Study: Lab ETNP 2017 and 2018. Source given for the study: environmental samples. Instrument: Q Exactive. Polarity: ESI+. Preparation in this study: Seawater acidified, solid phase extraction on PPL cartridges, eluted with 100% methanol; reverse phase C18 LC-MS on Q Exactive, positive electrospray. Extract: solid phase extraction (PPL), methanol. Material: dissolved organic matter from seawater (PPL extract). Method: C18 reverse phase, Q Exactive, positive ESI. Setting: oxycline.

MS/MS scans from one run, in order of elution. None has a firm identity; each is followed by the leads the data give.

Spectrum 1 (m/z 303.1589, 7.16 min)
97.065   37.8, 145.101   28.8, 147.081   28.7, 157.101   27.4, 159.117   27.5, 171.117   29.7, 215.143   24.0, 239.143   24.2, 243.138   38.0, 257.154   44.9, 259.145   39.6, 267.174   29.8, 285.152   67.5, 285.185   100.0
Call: Precursor loses CH2O2 to 257.154, C2H4O2 to 243.138, C5H8O4 to 171.117, C6H10O4 to 157.101. Low-mass fragments fit 171.117 C13H15+, 159.117 C12H15+, 157.101 C12H13+, 145.101 C11H13+, 97.065 C6H9O+.

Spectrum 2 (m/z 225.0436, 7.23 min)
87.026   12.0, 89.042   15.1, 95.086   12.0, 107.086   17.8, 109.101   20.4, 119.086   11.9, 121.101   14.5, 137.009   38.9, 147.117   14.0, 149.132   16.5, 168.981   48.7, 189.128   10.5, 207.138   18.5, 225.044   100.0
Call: Precursor loses C4H8 to 168.981.

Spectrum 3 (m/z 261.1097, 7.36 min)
149.096   4.5 [C10H13O+], 159.081   5.4 [C11H11O+], 171.117   4.0, 173.132   5.2, 177.091   4.1 [C11H13O2+], 187.111   4.4 [C13H15O+], 197.133   5.0, 201.127   9.4, 215.143   14.4, 219.137   4.6, 225.127   5.5, 243.102   6.1, 243.138   23.4, 261.110   100.0 [C13H18NaO4+ precursor]
Call: Ion C13H18NaO4+, likely [M+Na]+ of C13H18O4; structure open. Estimated probability 0.88.

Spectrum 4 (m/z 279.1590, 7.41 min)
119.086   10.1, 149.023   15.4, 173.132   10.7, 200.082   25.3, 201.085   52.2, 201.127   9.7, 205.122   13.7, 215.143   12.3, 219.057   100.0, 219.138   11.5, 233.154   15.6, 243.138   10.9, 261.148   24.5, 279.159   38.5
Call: The ion is C16H23O4+. Another ion of the same compound would help confirm this.

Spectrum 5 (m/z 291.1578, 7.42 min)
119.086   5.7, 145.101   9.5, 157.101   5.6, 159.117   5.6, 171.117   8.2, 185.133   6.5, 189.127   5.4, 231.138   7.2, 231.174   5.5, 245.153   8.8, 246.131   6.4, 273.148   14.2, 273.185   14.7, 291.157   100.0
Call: Precursor loses H2O to 273.148, CH2O2 to 245.153, C6H10O4 to 145.101. Low-mass fragments fit 171.117 C13H15+, 159.117 C12H15+, 157.101 C12H13+, 145.101 C11H13+, 119.086 C9H11+.

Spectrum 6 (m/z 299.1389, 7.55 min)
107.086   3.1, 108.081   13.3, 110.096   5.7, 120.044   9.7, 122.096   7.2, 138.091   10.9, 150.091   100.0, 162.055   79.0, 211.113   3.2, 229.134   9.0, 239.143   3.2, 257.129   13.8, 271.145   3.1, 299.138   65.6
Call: Precursor loses C2H2O to 257.129. Ranked ion formulas (unconfirmed): C17H19N2O3+ (94% of fragment height). Top candidate: [M+H]+ of C17H18N2O3. Under C17H19N2O3+: peaks explained: 257.129 C15H17N2O2+, 229.134 C14H17N2O+, 162.055 C9H8NO2+, 150.091 C9H12NO+, 138.091 C8H12NO+, 122.096 C8H12N+, 120.044 C7H6NO+, 110.096 C7H12N+, 108.081 C7H10N+.

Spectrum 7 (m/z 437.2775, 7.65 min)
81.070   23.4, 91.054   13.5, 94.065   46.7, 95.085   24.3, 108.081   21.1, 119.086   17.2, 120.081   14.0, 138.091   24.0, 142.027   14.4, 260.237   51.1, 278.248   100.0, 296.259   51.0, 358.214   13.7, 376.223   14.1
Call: Precursor loses C2H8NO4P to 296.259. Low-mass fragments fit 120.081 C8H10N+, 119.086 C9H11+, 108.081 C7H10N+, 95.085 C7H11+, 94.065 C6H8N+, 91.054 C7H7+, 81.070 C6H9+. Ranked ion formulas (unconfirmed): C22H37N4O5+ (100% of fragment height).

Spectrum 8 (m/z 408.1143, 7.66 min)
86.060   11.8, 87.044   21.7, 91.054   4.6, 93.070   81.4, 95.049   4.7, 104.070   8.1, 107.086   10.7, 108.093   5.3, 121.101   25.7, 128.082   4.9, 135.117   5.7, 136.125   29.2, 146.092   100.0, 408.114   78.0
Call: Low-mass fragments fit 146.092 C5H12N3O2+, 135.117 C10H15+, 121.101 C9H13+, 107.086 C8H11+, 104.070 C4H10NO2+, 93.070 C7H9+, 87.044 C4H7O2+, 86.060 C4H8NO+. Ranked ion formulas (unconfirmed): C16H18N5O8+ (96% of fragment height).

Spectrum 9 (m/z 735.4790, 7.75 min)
109.101   2.7, 110.097   2.6, 112.112   3.6, 156.102   100.0 [C8H14NO2+], 187.112   5.3 [C13H15O+], 663.426   2.6, 681.447   14.4 [C40H61N2O7+], 699.457   32.8 [C40H63N2O8+], 717.469   31.9 [C40H65N2O9+], 735.482   5.6 [C40H67N2O10+ precursor]
Call: Best ion formula, uncertain: C40H67N2O10+. Estimated probability 0.85.

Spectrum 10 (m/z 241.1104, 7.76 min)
163.087   4.4 [C9H11N2O+], 165.103   4.0, 175.087   2.0, 177.139   2.3, 190.110   12.0, 205.134   100.0 [C12H17N2O+], 223.113   2.7, 241.110   61.9 [C12H18ClN2O+ precursor]
Call: Ion C12H18ClN2O+, likely [M+H]+ of C12H17ClN2O; structure open. Estimated probability 0.85.

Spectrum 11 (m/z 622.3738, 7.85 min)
109.139   1.6, 159.104   6.3 [C11H13N+•], 172.112   13.7 [C12H14N+], 186.128   3.3 [C13H16N+], 187.136   11.7 [C13H17N+•], 200.143   8.9 [C14H18N+], 216.176   1.8, 310.256   2.3, 320.794   2.1, 622.374   100.0 [C37H52NO7+ precursor]
Call: Best ion formula, uncertain: C37H52NO7+. Estimated probability 0.66.
Chance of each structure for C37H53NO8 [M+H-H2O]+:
  Moxidectin, CON=C1CC2(CC3CC(CC=C(C)CC(C)C=CC=C4COC5C(O)C(C)=CC(C(=O)O3)C45O)O2)OC(C(C)=CC(C)C)C1C, p=19%
  none of these, p=81%

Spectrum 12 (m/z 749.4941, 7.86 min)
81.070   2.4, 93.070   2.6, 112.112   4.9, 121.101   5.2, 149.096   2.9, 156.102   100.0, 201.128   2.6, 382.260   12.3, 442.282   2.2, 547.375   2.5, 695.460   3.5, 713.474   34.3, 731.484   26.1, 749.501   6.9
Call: Precursor loses H2O to 731.484, 2 H2O to 713.474. Ranked ion formulas (unconfirmed): C41H69N2O10+ (95% of fragment height). Top candidate: [M+H]+ of C41H68N2O10. Under C41H69N2O10+: fragment formulas: 731.484 C41H67N2O9+, 713.474 C41H65N2O8+, 382.260 C21H36NO5+, 156.102 C8H14NO2+, 121.101 C9H13+, 112.112 C7H14N+.

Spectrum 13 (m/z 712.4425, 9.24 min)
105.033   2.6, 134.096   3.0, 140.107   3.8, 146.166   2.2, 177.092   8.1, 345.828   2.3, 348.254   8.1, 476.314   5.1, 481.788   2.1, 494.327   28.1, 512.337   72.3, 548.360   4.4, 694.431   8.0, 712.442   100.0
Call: Precursor loses H2O to 694.431. Ranked ion formulas (unconfirmed): C41H62NO9+ (85% of fragment height). Top candidate: [M+H]+ of C41H61NO9. Under C41H62NO9+: peaks explained: 694.431 C41H60NO8+, 548.360 C31H50NO7+, 512.337 C31H46NO5+, 494.327 C31H44NO4+, 476.314 C31H42NO3+, 348.254 C21H34NO3+, 177.092 C11H13O2+, 140.107 C8H14NO+, 134.096 C9H12N+.

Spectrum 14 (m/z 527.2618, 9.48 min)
81.070   7.7 [C6H9+], 83.086   3.9, 85.101   6.9 [C6H13+], 95.086   14.1 [C7H11+], 98.984   25.2 [H4O4P+], 109.028   6.7 [C6H5O2+], 109.101   7.7 [C8H13+], 111.117   4.7 [C8H15+], 123.117   4.7 [C9H15+], 155.010   100.0 [C3H8O5P+], 211.206   9.5 [C14H27O+], 285.242   71.6 [C17H33O3+], 317.064   6.0 [C9H18O10P+], 365.211   6.0
Call: Probably LPI 14:0, C23H45O12P, as [M+H-H2O]+. Estimated probability 0.76.

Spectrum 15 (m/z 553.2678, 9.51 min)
81.070   39.6 [C6H9+], 95.086   48.4 [C7H11+], 109.101   27.6 [C8H13+], 121.101   25.7 [C9H13+], 123.117   23.5 [C9H15+], 133.101   20.8 [C10H13+], 135.117   24.1 [C10H15+], 137.133   17.2 [C10H17+], 147.117   15.1 [C11H15+], 151.148   15.1 [C11H19+], 161.132   22.4 [C12H17+], 217.195   100.0 [C16H25+], 235.206   86.2 [C16H27O+], 309.242   38.0 [C19H33O3+]
Call: Tentatively the lipid SQMG 16:2 (C25H44O11S, [M+H]+). Estimated probability 0.51.

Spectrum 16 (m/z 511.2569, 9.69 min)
81.070   35.4 [C6H9+], 85.029   35.8 [C4H5O2+], 85.101   30.8 [C6H13+], 95.086   68.7 [C7H11+], 109.028   72.4 [C6H5O2+], 109.101   35.6 [C8H13+], 111.044   56.3 [C6H7O2+], 123.117   26.0 [C9H15+], 127.039   48.4 [C6H7O3+], 132.995   29.3 [C4H5O3S+], 191.001   52.8 [C6H7O5S+], 211.206   100.0 [C14H27O+], 285.242   64.5 [C17H33O3+], 511.257   57.8 [C23H43O10S+ precursor]
Call: Tentatively the lipid SQMG 14:0 (C23H44O11S, [M+H-H2O]+). Estimated probability 0.50.

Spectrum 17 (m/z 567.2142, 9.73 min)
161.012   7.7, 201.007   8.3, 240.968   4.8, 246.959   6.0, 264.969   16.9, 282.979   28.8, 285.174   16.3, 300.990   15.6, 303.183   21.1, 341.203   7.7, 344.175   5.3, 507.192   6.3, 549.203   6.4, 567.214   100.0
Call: Precursor loses H2O to 549.203, C2H4O2 to 507.192.

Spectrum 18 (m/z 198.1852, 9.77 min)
78.972   0.8, 86.060   14.8 [C4H8NO+], 91.054   18.1 [C7H7+], 114.092   0.8 [C6H12NO+], 115.964   8.3, 123.081   1.0, 126.955   1.1, 133.975   3.8, 144.967   0.8, 181.101   0.9, 193.889   0.7, 198.185   100.0 [C12H24NO+ precursor]
Call: [M+H]+ of C12H23NO; best candidate, uncertain: N-Octyl-2-pyrrolidone, CCCCCCCCN1CCCC1=O. A better scan would help confirm this. Estimated probability 0.64.
Chance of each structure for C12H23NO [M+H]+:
  N-Octyl-2-pyrrolidone, CCCCCCCCN1CCCC1=O, p=64%
  N-octylbut-2-enamide, CC=CC(=O)NCCCCCCCC, p=3%
  none of these, p=33%

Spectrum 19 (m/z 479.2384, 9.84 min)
85.101   5.0 [C6H13+], 95.086   7.0 [C7H11+], 109.101   5.1 [C8H13+], 176.992   48.1 [C3H7NaO5P+], 195.003   92.0 [C3H9NaO6P+], 269.040   8.1 [C6H15NaO8P+], 285.242   64.4 [C17H33O3+], 325.234   4.0 [C17H34NaO4+], 343.132   12.7, 387.192   14.8, 391.147   4.2, 405.198   3.5, 461.229   10.4 [C20H39NaO8P+], 479.238   100.0 [C20H41NaO9P+ precursor]
Call: Tentatively the lipid LPG 14:0 (C20H41O9P, [M+Na]+). Estimated probability 0.57.

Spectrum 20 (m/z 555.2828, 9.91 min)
81.070   37.8 [C6H9+], 83.086   27.9 [C6H11+], 95.086   31.7 [C7H11+], 97.101   25.6 [C7H13+], 107.085   19.2 [C8H11+], 109.101   21.2 [C8H13+], 121.101   57.3 [C9H13+], 123.117   22.5 [C9H15+], 135.117   50.7 [C10H15+], 137.133   19.5 [C10H17+], 149.132   19.9 [C11H17+], 219.211   84.4 [C16H27+], 237.221   100.0 [C16H29O+], 311.258   99.5 [C19H35O3+]
Call: Ion C25H47O11S+, likely [M+H]+ of C25H46O11S; structure open. Class: Glycerolipids. Estimated probability 0.87.

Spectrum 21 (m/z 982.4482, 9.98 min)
87.044   6.9 [C4H7O2+], 155.070   100.0 [C8H11O3+], 173.081   9.2 [C8H13O4+], 241.106   13.8 [C12H17O5+], 259.117   10.7 [C12H19O6+], 327.145   5.1 [C16H23O7+], 334.308   2.4, 334.350   2.1, 345.154   11.2 [C16H25O8+], 431.190   2.5
Call: Ion C44H72NO23+, likely [M+NH4]+ of C44H68O23; structure open. Estimated probability 0.87.
Chance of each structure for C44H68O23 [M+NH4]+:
  CC(O)CC(=O)OC(C)CC(=O)OC(C)CC(=O)OC(C)CC(=O)OC(C)CC(=O)OC(C)CC(=O)OC(C)CC(=O)OC(C)CC(=O)OC(C)CC(=O)OC(C)CC(=O)OC(C)CC(=O)O (in silico), p=20%
  none of these, p=80%

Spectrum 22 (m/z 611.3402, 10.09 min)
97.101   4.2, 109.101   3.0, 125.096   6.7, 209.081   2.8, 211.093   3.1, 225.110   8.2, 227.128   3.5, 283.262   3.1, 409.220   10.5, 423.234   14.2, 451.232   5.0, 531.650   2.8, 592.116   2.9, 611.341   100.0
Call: Low-mass fragments fit 125.096 C8H13O+, 109.101 C8H13+, 97.101 C7H13+.

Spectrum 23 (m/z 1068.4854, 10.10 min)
87.044   5.1 [C4H7O2+], 155.070   100.0 [C8H11O3+], 173.081   5.8 [C8H13O4+], 241.107   12.4 [C12H17O5+], 259.118   10.1 [C12H19O6+], 278.894   3.8, 290.778   3.6, 345.154   9.9 [C16H25O8+], 460.344   4.6, 567.174   4.2, 753.041   5.7, 792.786   5.3
Call: Ion C48H78NO25+, likely [M+NH4]+ of C48H74O25; structure open. Class: Carboxylic acids and derivatives. Estimated probability 0.88.
Chance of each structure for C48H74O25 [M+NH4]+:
  CC(O)CC(=O)OC(C)CC(=O)OC(C)CC(=O)OC(C)CC(=O)OC(C)CC(=O)OC(C)CC(=O)OC(C)CC(=O)OC(C)CC(=O)OC(C)CC(=O)OC(C)CC(=O)OC(C)CC(=O)OC(C)CC(=O)O (in silico), p=21%
  none of these, p=79%

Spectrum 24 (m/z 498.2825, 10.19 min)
81.070   6.0 [C6H9+], 83.086   4.5 [C6H11+], 85.101   5.6 [C6H13+], 88.039   47.0 [C3H6NO2+], 95.085   7.7 [C7H11+], 98.984   9.3 [H4O4P+], 106.050   22.9 [C3H8NO3+], 109.101   7.2 [C8H13+], 155.010   32.7 [C3H8O5P+], 173.021   4.7 [C3H10O6P+], 239.237   4.5 [C16H31O+], 313.274   100.0 [C19H37O3+], 326.269   10.5 [C19H36NO3+], 393.241   13.2 [C19H38O6P+]
Call: Tentatively the lipid LPS 16:0 (C22H44NO9P, [M+H]+). Estimated probability 0.55.

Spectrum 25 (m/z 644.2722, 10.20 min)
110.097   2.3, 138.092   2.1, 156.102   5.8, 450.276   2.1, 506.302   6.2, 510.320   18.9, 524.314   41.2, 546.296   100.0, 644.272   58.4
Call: Precursor loses H3PO4 to 546.296. Low-mass fragments fit 156.102 C8H14NO2+.

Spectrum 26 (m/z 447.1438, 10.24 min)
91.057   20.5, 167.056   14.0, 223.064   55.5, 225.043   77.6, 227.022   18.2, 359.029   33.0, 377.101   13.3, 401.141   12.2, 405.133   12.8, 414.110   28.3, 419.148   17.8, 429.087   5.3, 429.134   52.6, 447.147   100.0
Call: Precursor loses H2O to 429.134, CO to 419.148, C2H2O to 405.133.

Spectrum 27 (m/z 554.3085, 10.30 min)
81.070   8.4 [C6H9+], 83.086   9.8 [C6H11+], 85.101   7.8 [C6H13+], 95.086   15.9 [C7H11+], 97.101   4.0 [C7H13+], 101.023   13.6 [C4H5O3+], 102.055   8.8 [C4H8NO2+], 109.101   8.6 [C8H13+], 123.117   4.5 [C9H15+], 142.026   32.5 [C2H9NO4P+], 175.060   21.9 [C7H11O5+], 239.237   4.1 [C16H31O+], 313.274   36.5 [C19H37O3+], 413.290   100.0 [C23H41O6+]
Call: Probably PE 20:1;O2, C25H48NO10P, as [M+H]+. Estimated probability 0.72.

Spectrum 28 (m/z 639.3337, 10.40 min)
83.086   2.8 [C6H11+], 97.101   4.5 [C7H13+], 107.086   3.1 [C8H11+], 111.080   3.1 [C7H11O+], 125.096   5.7 [C8H13O+], 135.080   3.3 [C9H11O+], 211.094   6.0 [C9H16NaO4+], 213.113   2.4 [C11H17O4+], 225.089   2.5 [C13H14NaO2+], 225.109   15.1 [C10H18NaO4+], 437.217   10.4 [C23H33O8+], 451.230   11.3 [C22H36NaO8+], 465.247   5.9, 639.335   100.0 [C31H52NaO12+ precursor]
Call: Best ion formula, uncertain: C31H52NaO12+. Another ion of the same compound would help confirm this. Estimated probability 0.68.

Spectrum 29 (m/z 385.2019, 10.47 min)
81.070   4.9 [C6H9+], 83.086   3.9, 93.070   5.3 [C7H9+], 95.086   8.3 [C7H11+], 107.086   3.8, 109.101   6.5 [C8H13+], 121.101   6.2 [C9H13+], 135.117   4.3 [C10H15+], 144.993   30.1 [C3H6NaO3S+], 263.198   8.1 [C15H28NaO2+], 313.181   100.0 [C15H30NaO3S+], 331.264   7.7, 349.275   4.6, 385.201   39.4 [C18H34NaO5S+ precursor]
Call: Best ion formula, uncertain: C18H34NaO5S+. Estimated probability 0.71.
Chance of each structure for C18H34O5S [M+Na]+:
  CCCCCCCCCCCCOC(=O)CCS(=O)CCC(=O)O (in silico), p=13%
  none of these, p=87%
